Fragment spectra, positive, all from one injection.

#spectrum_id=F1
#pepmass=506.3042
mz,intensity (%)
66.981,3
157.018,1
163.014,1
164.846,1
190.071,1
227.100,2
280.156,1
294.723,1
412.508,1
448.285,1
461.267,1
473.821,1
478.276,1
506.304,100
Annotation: Likely multiply charged ion. This ion alone may not settle the call. Estimated probability 0.90. Eluted at 7.3 min. Energy setting: 15.

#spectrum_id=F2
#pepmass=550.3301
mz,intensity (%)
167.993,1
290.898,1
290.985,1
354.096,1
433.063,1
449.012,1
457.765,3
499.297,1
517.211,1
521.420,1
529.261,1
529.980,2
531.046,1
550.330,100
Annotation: Likely multiply charged ion. This ion alone may not settle the call. Estimated probability 0.90. Eluted at 7.3 min. Energy setting: 15.

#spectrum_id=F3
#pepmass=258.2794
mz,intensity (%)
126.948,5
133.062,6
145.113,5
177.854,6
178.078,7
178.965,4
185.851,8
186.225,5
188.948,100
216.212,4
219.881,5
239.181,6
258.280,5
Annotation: Best ion formula, uncertain: C16H36NO+. A better scan would help confirm this. Some main peaks are unassigned, so the spectrum may be mixed. Eluted at 8.0 min. Energy setting: 15.

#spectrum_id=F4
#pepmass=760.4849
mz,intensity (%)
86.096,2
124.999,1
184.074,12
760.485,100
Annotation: Likely multiply charged ion. This ion alone may not settle the call. Estimated probability 0.90. The spectrum may be mixed. Eluted at 8.9 min. Energy setting: 15.

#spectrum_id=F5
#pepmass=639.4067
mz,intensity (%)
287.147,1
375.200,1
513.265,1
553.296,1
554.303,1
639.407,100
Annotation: Best ion formula, uncertain: C33H60NaO10+. A better scan would help confirm this. Estimated probability 0.70. Eluted at 9.3 min. Energy setting: 15.
Peak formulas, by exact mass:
- 639.407 = C33H60NaO10+ (precursor)
- 553.296 = C27H46NaO10+ (C6H14 lost)
- 513.265 = C24H42NaO10+
- 287.147 = C12H24NaO6+

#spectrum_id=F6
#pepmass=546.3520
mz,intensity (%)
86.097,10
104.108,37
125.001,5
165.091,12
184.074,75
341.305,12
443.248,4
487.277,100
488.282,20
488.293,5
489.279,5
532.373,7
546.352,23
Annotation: Tentatively the lipid LPC 18:0 (C26H54NO7P, [M+Na]+). Estimated probability 0.50. Eluted at 9.6 min. Energy setting: 15.
Peak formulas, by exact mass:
- 546.352 = C26H54NNaO7P+ (precursor)
- 487.277 = C23H45NaO7P+ (C3H9N lost)
- 341.305 = C21H41O3+
- 165.091 = C10H13O2+
- 104.108 = C5H14NO+
- 86.097 = C5H12N+

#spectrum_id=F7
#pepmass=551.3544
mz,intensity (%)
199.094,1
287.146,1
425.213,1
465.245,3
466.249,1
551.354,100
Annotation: Best ion formula, uncertain: C29H52NaO8+. Estimated probability 0.55. Eluted at 9.3 min. Energy setting: 15.
Ranked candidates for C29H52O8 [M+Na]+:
- CCCCCCC(C)(C)c1ccc(OCCOCCOCCOCCOCCOCCOCCO)cc1 (0.30)
- something else (0.70)
Peak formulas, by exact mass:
- 551.354 = C29H52NaO8+ (precursor)
- 465.245 = C23H38NaO8+ (C6H14 lost)
- 425.213 = C20H34NaO8+
- 287.146 = C12H24NaO6+
- 199.094 = C8H16NaO4+

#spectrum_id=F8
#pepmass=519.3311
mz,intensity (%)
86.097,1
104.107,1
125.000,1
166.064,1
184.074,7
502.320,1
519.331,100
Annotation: Unknown. Eluted at 8.7 min. Energy setting: 15.

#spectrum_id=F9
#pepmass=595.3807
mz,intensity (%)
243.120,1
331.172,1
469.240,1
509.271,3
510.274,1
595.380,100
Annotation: Best ion formula, uncertain: C31H56NaO9+. Estimated probability 0.52. Eluted at 9.3 min. Energy setting: 15.
Ranked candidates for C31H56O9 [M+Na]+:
- CCCCCCC(C)(C)c1ccc(OCCOCCOCCOCCOCCOCCOCCOCCO)cc1 (0.06)
- COCCOCCOCCOCCOCCOCCOCCOCCOc1ccc(C(C)(C)CC(C)(C)C)cc1 (in silico) (0.04)
- something else (0.90)
Peak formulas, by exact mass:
- 595.380 = C31H56NaO9+ (precursor)
- 509.271 = C25H42NaO9+ (C6H14 lost)
- 469.240 = C22H38NaO9+
- 331.172 = C14H28NaO7+
- 243.120 = C10H20NaO5+

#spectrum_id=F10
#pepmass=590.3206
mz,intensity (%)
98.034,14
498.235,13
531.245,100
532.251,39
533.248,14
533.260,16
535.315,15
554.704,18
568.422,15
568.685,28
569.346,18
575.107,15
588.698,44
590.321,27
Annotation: Best ion formula, uncertain: C30H50NNaO7P+. Eluted at 8.6 min. Energy setting: 15.

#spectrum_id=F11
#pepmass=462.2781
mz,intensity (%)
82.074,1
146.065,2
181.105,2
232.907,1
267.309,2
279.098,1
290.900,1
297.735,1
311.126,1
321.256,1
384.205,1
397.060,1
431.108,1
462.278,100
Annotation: Likely multiply charged ion. This ion alone may not settle the call. Estimated probability 0.90. Eluted at 7.3 min. Energy setting: 15.

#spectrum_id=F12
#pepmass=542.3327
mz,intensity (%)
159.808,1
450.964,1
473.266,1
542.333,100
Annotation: Likely multiply charged ion. This ion alone may not settle the call. Estimated probability 0.90. Eluted at 8.0 min. Energy setting: 15.

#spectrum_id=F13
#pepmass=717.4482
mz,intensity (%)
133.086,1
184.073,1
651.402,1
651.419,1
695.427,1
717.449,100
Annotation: Likely multiply charged ion. This ion alone may not settle the call. Estimated probability 0.90. The spectrum may be mixed. Eluted at 8.4 min. Energy setting: 15.

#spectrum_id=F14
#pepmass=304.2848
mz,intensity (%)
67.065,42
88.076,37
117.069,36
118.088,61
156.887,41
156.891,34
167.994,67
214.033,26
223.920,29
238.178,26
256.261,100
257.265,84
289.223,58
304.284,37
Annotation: Composition C17H38NO3+; not identified further. A better scan would help confirm this. Some main peaks are unassigned, so the spectrum may be mixed. Eluted at 7.5 min. Energy setting: 15.

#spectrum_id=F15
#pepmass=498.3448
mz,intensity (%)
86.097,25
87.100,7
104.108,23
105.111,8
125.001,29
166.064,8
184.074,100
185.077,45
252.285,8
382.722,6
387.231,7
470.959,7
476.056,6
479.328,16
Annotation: Best ion formula, uncertain: C24H51NO7P+. What was isolated is the M+2 isotope of that ion. Estimated probability 0.66. Eluted at 9.0 min. Energy setting: 15.

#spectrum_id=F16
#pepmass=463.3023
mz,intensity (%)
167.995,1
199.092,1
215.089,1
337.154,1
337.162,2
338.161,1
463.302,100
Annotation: C25H44NaO6+; most likely C25H44O6 as [M+Na]+. No structure assigned. Likely class: Benzene and substituted derivatives. A better scan would help confirm this. Estimated probability 0.91. Eluted at 9.4 min. Energy setting: 15.
Ranked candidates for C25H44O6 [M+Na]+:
- CCCCCCC(C)(C)c1ccc(OCCOCCOCCOCCOCCO)cc1 (0.25)
- CCC(C)(CC(C)(C)C)c1ccc(OCCOCCOCCOCCOCCO)cc1 (in silico) (0.03)
- something else (0.72)
Peak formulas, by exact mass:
- 463.302 = C25H44NaO6+ (precursor)
- 337.162 = C16H26NaO6+
- 215.089 = C8H16NaO5+

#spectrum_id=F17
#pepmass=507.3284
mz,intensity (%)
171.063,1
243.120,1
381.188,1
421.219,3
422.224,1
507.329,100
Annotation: Best ion formula, uncertain: C27H48NaO7+. Estimated probability 0.64. Eluted at 9.3 min. Energy setting: 15.
Peak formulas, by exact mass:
- 507.329 = C27H48NaO7+ (precursor)
- 421.219 = C21H34NaO7+ (C6H14 lost)
- 381.188 = C18H30NaO7+
- 243.120 = C10H20NaO5+
- 171.063 = C6H12NaO4+

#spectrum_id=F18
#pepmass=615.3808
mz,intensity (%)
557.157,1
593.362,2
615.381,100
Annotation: Likely multiply charged ion. This ion alone may not settle the call. Estimated probability 0.90. Eluted at 8.1 min. Energy setting: 15.

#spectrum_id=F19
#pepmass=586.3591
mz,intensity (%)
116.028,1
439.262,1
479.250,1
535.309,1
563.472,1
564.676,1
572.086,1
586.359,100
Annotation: Likely multiply charged ion. This ion alone may not settle the call. Estimated probability 0.90. The spectrum may be mixed. Eluted at 7.9 min. Energy setting: 15.

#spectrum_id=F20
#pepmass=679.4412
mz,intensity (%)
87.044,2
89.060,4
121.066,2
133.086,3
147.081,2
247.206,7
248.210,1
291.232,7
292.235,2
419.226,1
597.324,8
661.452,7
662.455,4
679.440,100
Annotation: Unknown. The spectrum may be mixed. Eluted at 9.2 min. Energy setting: 15.

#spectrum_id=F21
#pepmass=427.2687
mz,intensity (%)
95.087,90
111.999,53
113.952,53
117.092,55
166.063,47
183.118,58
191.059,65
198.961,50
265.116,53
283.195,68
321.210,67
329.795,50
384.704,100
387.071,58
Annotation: Unknown. Eluted at 8.2 min. Energy setting: 15.

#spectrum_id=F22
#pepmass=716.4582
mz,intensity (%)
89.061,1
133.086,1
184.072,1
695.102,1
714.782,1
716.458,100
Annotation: Likely multiply charged ion. This ion alone may not settle the call. Estimated probability 0.90. The spectrum may be mixed. Eluted at 9.0 min. Energy setting: 15.

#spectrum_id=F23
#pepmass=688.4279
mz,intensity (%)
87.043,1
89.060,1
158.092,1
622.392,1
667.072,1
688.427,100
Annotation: Likely multiply charged ion. This ion alone may not settle the call. Estimated probability 0.90. Eluted at 8.2 min. Energy setting: 15.

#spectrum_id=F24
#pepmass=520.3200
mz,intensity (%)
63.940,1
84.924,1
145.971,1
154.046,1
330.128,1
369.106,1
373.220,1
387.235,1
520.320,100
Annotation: Likely multiply charged ion. This ion alone may not settle the call. Estimated probability 0.90. Eluted at 8.0 min. Energy setting: 15.

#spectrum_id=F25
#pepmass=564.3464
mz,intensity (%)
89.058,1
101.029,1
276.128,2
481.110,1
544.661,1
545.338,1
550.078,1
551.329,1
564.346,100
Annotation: Likely multiply charged ion. This ion alone may not settle the call. Estimated probability 0.90. The spectrum may be mixed. Eluted at 7.9 min. Energy setting: 15.

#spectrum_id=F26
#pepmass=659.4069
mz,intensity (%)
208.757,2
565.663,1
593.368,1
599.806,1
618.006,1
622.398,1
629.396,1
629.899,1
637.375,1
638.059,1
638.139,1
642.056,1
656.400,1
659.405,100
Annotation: Likely multiply charged ion. This ion alone may not settle the call. Estimated probability 0.90. The spectrum may be mixed. Eluted at 8.1 min. Energy setting: 15.

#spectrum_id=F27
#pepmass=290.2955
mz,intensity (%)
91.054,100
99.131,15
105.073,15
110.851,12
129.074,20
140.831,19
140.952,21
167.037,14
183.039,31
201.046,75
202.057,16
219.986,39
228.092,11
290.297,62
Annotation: No annotation. Eluted at 7.5 min. Energy setting: 15.

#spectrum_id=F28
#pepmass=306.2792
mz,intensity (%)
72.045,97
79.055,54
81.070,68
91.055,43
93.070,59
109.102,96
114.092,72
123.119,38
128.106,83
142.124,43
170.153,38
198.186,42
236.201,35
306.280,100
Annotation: Tentatively the lipid FA 18:3 amide of ethylamine (C20H35NO, [M+H]+). Estimated probability 0.59. Eluted at 9.7 min. Energy setting: 15.
Peak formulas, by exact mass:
- 306.280 = C20H36NO+ (precursor)
- 236.201 = C15H26NO+ (C5H10 lost)
- 198.186 = C12H24NO+
- 142.124 = C8H16NO+
- 128.106 = C7H14NO+
- 114.092 = C6H12NO+
- 109.102 = C8H13+
- 93.070 = C7H9+
- 91.055 = C7H7+
- 81.070 = C6H9+
- 79.055 = C6H7+
- 72.045 = C3H6NO+

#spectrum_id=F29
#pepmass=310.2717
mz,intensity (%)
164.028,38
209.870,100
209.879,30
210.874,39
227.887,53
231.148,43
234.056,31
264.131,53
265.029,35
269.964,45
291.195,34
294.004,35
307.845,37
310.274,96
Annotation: Best ion formula, uncertain: C17H37NNaO2+. This ion alone may not settle the call. Some main peaks are unassigned, so the spectrum may be mixed. Eluted at 7.5 min. Energy setting: 15.

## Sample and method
Instrument: Waters SYNAPT G2-S
